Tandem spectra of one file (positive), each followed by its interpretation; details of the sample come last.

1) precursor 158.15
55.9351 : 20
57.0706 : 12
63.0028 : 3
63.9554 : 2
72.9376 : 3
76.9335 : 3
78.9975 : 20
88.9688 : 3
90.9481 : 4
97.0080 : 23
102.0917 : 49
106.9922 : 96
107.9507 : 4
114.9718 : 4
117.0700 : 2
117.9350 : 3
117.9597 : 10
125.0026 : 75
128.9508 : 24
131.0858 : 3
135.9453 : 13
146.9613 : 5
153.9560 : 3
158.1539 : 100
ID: No annotation. RT 233 s.

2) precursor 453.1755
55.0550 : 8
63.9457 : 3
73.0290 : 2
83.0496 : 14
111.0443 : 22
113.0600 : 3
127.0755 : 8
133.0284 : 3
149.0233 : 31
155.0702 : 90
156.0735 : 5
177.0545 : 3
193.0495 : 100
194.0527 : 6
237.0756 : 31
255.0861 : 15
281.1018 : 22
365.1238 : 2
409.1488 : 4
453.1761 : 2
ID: By mass alone: 83.0496 C5H7O+, 55.0550 C4H7+. RT 234 s.

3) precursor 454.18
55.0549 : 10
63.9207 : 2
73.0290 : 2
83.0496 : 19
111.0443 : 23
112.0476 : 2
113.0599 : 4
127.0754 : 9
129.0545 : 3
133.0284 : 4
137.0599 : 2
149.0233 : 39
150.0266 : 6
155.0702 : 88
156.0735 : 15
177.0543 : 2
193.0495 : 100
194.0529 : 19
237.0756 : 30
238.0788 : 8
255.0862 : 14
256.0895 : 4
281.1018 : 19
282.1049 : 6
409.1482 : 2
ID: C22H29O10+; most likely C22H28O10 as [M+H]+. No structure assigned. What was isolated is the M+1 isotope of that ion. Confidence 0.72. RT 234 s.

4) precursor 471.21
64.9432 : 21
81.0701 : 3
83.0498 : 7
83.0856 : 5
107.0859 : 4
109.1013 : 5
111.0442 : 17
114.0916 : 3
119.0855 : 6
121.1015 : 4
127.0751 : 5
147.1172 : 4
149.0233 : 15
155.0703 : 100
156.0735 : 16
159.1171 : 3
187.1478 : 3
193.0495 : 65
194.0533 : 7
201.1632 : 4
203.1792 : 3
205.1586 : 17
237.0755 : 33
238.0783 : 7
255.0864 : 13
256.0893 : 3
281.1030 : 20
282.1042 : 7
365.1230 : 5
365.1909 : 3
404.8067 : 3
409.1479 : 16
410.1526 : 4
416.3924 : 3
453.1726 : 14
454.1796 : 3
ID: By mass alone: 119.0855 C9H11+, 83.0498 C5H7O+. RT 236 s.

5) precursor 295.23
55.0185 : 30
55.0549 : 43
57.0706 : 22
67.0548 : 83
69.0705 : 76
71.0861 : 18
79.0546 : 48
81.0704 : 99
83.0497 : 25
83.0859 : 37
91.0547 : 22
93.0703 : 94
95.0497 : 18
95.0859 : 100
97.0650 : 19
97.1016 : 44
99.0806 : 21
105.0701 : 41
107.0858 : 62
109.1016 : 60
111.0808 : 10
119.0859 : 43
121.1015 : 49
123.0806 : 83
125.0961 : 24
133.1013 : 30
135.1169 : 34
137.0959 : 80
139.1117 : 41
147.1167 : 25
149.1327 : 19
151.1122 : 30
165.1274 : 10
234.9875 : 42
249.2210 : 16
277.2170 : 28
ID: By mass alone: 95.0859 C7H11+, 95.0497 C6H7O+, 93.0703 C7H9+, 91.0547 C7H7+, 83.0859 C6H11+, 83.0497 C5H7O+, 81.0704 C6H9+, 79.0546 C6H7+, 71.0861 C5H11+, 69.0705 C5H9+, 67.0548 C5H7+, 57.0706 C4H9+, 55.0549 C4H7+, 55.0185 C3H3O+. Often a marker: 91.0547 (benzyl or tropylium); isomers are possible. RT 236 s.

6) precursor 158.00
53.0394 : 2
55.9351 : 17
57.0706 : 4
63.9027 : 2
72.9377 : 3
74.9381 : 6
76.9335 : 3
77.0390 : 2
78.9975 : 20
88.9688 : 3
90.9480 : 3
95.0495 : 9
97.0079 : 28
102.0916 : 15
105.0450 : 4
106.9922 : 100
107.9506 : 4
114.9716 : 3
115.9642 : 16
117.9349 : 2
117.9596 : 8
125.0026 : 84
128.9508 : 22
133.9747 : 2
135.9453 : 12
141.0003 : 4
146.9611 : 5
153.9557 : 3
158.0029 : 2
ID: Reads as inorganic or metal-containing ion. This scan alone may not settle the call. Confidence 0.78. RT 237 s.

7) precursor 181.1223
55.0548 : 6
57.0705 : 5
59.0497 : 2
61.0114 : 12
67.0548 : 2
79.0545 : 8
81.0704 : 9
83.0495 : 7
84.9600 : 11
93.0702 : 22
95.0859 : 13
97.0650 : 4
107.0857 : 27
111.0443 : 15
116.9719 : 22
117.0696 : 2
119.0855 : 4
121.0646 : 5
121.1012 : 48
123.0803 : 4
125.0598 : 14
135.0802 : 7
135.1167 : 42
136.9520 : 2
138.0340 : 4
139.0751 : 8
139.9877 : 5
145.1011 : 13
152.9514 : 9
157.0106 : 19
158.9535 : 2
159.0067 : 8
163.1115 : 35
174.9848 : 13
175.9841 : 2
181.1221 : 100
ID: By mass alone: 135.1167 C10H15+, 119.0855 C9H11+, 107.0857 C8H11+, 95.0859 C7H11+, 93.0702 C7H9+, 83.0495 C5H7O+, 81.0704 C6H9+, 79.0545 C6H7+, 67.0548 C5H7+, 57.0705 C4H9+, 55.0548 C4H7+. RT 238 s.

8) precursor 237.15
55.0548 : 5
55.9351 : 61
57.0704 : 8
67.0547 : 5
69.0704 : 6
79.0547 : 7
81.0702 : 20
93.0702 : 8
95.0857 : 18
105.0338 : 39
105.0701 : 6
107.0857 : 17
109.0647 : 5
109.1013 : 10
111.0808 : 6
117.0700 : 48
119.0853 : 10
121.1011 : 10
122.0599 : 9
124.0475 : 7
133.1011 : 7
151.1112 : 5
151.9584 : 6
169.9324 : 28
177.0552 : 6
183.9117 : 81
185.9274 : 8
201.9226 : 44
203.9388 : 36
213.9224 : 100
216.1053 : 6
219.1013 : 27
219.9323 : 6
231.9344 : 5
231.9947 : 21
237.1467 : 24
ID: By mass alone: 119.0853 C9H11+, 117.0700 C9H9+, 111.0808 C7H11O+, 109.1013 C8H13+, 107.0857 C8H11+, 105.0701 C8H9+, 95.0857 C7H11+, 93.0702 C7H9+, 81.0702 C6H9+, 79.0547 C6H7+, 69.0704 C5H9+, 57.0704 C4H9+. RT 239 s.

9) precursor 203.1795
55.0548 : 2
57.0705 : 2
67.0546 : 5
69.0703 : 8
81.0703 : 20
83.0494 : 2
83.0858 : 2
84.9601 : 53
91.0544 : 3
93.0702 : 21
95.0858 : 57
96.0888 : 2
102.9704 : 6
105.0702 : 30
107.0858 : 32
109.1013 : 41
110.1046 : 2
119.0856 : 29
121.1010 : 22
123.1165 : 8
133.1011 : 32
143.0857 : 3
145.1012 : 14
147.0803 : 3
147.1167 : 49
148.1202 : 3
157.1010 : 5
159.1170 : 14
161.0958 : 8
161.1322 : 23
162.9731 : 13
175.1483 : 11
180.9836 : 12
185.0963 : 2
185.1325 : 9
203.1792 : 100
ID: By mass alone: 161.1322 C12H17+, 159.1170 C12H15+, 147.1167 C11H15+, 145.1012 C11H13+, 123.1165 C9H15+, 119.0856 C9H11+, 109.1013 C8H13+, 107.0858 C8H11+, 105.0702 C8H9+, 95.0858 C7H11+, 93.0702 C7H9+, 91.0544 C7H7+, 81.0703 C6H9+, 69.0703 C5H9+, 67.0546 C5H7+. RT 239 s.

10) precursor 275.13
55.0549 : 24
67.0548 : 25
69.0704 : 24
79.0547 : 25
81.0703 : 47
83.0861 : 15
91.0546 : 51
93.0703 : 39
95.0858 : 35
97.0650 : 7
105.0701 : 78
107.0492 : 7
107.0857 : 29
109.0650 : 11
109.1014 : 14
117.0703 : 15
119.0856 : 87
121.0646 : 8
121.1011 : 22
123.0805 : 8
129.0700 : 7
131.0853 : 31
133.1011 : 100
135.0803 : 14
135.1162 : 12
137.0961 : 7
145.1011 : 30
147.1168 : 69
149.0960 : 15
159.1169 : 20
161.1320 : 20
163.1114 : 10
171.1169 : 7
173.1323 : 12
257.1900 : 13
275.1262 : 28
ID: By mass alone: 173.1323 C13H17+, 171.1169 C13H15+, 161.1320 C12H17+, 159.1169 C12H15+, 147.1168 C11H15+, 145.1011 C11H13+, 131.0853 C10H11+, 129.0700 C10H9+, 119.0856 C9H11+, 117.0703 C9H9+, 109.1014 C8H13+, 107.0857 C8H11+, 105.0701 C8H9+, 95.0858 C7H11+, 93.0703 C7H9+, 91.0546 C7H7+, 83.0861 C6H11+, 81.0703 C6H9+, 79.0547 C6H7+, 69.0704 C5H9+, 67.0548 C5H7+, 55.0549 C4H7+. Often a marker: 91.0546 (benzyl or tropylium); isomers are possible. RT 240 s.

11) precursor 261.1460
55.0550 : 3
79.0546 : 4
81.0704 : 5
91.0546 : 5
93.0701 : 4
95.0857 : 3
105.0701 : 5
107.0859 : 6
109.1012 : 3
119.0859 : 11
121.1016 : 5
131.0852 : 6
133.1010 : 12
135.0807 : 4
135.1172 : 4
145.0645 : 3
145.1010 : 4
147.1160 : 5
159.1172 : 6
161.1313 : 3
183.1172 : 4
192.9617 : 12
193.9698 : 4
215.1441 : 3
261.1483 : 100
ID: By mass alone: 135.1172 C10H15+, 119.0859 C9H11+, 109.1012 C8H13+, 107.0859 C8H11+, 105.0701 C8H9+, 95.0857 C7H11+, 93.0701 C7H9+, 91.0546 C7H7+, 81.0704 C6H9+, 79.0546 C6H7+, 55.0550 C4H7+. Often a marker: 91.0546 (benzyl or tropylium); isomers are possible. RT 241 s.

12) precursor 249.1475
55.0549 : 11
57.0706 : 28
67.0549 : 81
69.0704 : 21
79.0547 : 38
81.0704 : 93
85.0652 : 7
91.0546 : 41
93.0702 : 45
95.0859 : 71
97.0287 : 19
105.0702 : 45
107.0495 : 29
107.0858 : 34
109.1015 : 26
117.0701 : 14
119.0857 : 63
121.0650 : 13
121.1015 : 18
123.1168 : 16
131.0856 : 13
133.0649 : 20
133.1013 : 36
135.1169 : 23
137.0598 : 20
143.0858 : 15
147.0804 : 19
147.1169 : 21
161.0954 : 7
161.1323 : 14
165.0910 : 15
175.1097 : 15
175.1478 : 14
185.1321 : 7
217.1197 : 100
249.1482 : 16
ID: By mass alone: 161.1323 C12H17+, 147.1169 C11H15+, 143.0858 C11H11+, 135.1169 C10H15+, 131.0856 C10H11+, 123.1168 C9H15+, 119.0857 C9H11+, 117.0701 C9H9+, 109.1015 C8H13+, 107.0858 C8H11+, 105.0702 C8H9+, 95.0859 C7H11+, 93.0702 C7H9+, 91.0546 C7H7+, 85.0652 C5H9O+, 81.0704 C6H9+, 79.0547 C6H7+, 69.0704 C5H9+, 67.0549 C5H7+, 57.0706 C4H9+, 55.0549 C4H7+. Often a marker: 91.0546 (benzyl or tropylium); isomers are possible. RT 241 s.

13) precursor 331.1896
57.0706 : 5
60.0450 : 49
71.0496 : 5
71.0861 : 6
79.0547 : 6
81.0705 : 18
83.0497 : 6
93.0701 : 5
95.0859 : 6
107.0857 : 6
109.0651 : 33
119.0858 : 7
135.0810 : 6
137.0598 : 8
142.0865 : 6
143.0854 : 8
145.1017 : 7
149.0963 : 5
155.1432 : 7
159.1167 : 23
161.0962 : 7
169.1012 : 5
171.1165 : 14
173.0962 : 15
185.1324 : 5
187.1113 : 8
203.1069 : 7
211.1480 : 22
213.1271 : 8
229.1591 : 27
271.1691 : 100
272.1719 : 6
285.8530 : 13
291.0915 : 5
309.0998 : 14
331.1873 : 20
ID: By mass alone: 171.1165 C13H15+, 169.1012 C13H13+, 159.1167 C12H15+, 145.1017 C11H13+, 143.0854 C11H11+, 135.0810 C9H11O+, 119.0858 C9H11+, 107.0857 C8H11+, 95.0859 C7H11+, 83.0497 C5H7O+, 81.0705 C6H9+, 79.0547 C6H7+, 71.0861 C5H11+, 71.0496 C4H7O+, 60.0450 C2H6NO+, 57.0706 C4H9+. RT 241 s.

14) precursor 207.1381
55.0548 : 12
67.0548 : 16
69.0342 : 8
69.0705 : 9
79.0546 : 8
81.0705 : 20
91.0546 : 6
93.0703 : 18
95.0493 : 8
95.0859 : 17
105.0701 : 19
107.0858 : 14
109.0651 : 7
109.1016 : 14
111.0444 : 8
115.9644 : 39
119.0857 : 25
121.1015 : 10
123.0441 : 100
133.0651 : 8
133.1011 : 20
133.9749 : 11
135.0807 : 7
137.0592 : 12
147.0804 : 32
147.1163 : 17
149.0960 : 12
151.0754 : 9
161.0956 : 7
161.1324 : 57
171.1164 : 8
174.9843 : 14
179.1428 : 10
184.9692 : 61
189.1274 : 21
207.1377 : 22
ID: By mass alone: 161.1324 C12H17+, 119.0857 C9H11+, 109.1016 C8H13+, 107.0858 C8H11+, 105.0701 C8H9+, 95.0859 C7H11+, 93.0703 C7H9+, 91.0546 C7H7+, 81.0705 C6H9+, 79.0546 C6H7+, 69.0705 C5H9+, 69.0342 C4H5O+, 67.0548 C5H7+, 55.0548 C4H7+. RT 241 s.

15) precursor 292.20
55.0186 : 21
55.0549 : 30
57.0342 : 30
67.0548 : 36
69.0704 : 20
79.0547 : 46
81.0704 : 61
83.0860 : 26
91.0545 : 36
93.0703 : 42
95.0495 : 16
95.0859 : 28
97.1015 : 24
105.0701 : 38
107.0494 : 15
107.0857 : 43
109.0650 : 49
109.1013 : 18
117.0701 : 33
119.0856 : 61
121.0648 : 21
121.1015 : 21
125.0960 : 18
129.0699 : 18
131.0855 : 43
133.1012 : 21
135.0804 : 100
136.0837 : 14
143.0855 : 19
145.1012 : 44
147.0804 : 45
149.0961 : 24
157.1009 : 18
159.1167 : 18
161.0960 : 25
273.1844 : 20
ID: Tentative composition C18H27O3+. What was isolated is the M+1 isotope of that ion. Confidence 0.56. RT 242 s.

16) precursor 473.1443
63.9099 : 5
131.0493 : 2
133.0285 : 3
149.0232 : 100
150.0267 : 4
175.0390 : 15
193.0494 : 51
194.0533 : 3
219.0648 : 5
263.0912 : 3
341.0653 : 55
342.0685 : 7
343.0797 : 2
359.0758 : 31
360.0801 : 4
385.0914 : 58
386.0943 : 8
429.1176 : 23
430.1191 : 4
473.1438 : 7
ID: Unassigned. RT 242 s.

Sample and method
Sample origin: Euphorbiaceae
MS platform: Q-Exactive Plus
Study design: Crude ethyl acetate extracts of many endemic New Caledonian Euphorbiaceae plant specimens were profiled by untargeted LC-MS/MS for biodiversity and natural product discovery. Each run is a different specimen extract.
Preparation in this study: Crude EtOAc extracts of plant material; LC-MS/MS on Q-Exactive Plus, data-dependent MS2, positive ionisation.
Method: Q-Exactive Plus, ddMS2, positive mode
Setting: New Caledonia
Material: plant crude extract
Extract: ethyl acetate
Data set: New Caledonian Euphorbiaceae part2
Accession: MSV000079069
